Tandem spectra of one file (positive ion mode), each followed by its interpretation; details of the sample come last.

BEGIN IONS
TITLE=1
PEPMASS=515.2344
515.2339 100 precursor
380.2025 57 C24H27FNO2+
406.1809 27
338.1551 24 C21H21FNO2+
381.2057 16
238.1027 15 C16H13FN+
394.1812 10 C24H25FNO3+
407.1841 9
320.1441 8
306.1286 7 C20H17FNO+
END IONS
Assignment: C31H32FN2O4+; most likely C31H31FN2O4 as [M+H]+. No structure assigned. (p = 0.82). Elutes at 5.9 min.
Ranked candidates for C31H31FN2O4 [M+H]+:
CC(C)c1c(C(=O)Nc2ccc(O)cc2)c(-c2ccccc2)c(-c2ccc(F)cc2)n1CCCCC(=O)O (in silico) (0.16)
not listed (0.84)

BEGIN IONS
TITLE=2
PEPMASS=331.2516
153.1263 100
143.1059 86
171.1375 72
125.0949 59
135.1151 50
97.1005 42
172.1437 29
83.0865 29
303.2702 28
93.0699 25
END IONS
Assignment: Low-mass fragments fit 97.1005 C7H13+, 93.0699 C7H9+. Elutes at 5.8 min.

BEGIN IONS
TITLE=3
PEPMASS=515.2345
515.2343 100 precursor
380.2021 54 C24H27FNO2+
406.1819 28 C25H25FNO3+
338.1547 24
381.2058 16
238.1029 11 C16H13FN+
320.1447 10 C21H19FNO+
407.1867 9
394.1813 8 C24H25FNO3+
250.1036 6
END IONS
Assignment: C31H32FN2O4+; most likely C31H31FN2O4 as [M+H]+. No structure assigned. (p = 0.82). Elutes at 5.9 min.
Ranked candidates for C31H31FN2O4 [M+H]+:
CC(C)c1c(C(=O)Nc2ccc(O)cc2)c(-c2ccccc2)c(-c2ccc(F)cc2)n1CCCCC(=O)O (in silico) (0.16)
not listed (0.84)

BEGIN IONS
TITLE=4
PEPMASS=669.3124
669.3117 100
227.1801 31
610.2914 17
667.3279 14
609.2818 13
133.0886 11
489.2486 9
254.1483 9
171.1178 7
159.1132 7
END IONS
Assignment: Best ion formula, uncertain: C31H50NaO14+. A better scan would help confirm this. Elutes at 5.9 min.

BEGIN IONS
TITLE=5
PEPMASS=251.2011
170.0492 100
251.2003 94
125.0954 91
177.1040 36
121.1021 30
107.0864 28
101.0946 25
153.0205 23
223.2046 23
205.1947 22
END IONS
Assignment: Best ion formula, uncertain: C16H27O2+. Elutes at 5.9 min.

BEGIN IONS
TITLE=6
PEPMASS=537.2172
537.2160 100 precursor
494.1624 51 C28H24FN2NaO4+•
495.1660 19
402.1098 10
407.1188 6
403.1158 5
496.1719 4
417.1684 2
408.1177 2
534.3860 2
END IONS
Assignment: C31H31FN2NaO4+; most likely C31H31FN2O4 as [M+Na]+. No structure assigned. This ion alone may not settle the call. (p = 0.78). Elutes at 5.9 min.

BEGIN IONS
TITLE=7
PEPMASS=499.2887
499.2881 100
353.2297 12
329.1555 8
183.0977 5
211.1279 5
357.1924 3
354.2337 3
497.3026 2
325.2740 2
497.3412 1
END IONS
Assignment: Best ion formula, uncertain: C24H44NaO9+. A better scan would help confirm this. Elutes at 5.8 min.

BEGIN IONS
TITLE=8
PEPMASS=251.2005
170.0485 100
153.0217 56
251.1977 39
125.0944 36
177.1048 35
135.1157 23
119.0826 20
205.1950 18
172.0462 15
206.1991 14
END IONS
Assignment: Best ion formula, uncertain: C16H27O2+. Much of the strong signal is not assigned to this ion. Elutes at 5.9 min.

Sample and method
Organism or sample type: Homo sapiens
Instrument: maXis
Study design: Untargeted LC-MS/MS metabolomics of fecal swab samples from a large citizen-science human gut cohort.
Material: feces
Clinical group: unhealthy (not otherwise specified)
Extract: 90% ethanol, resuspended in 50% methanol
Project: AmericanGut3K dataset
Accession: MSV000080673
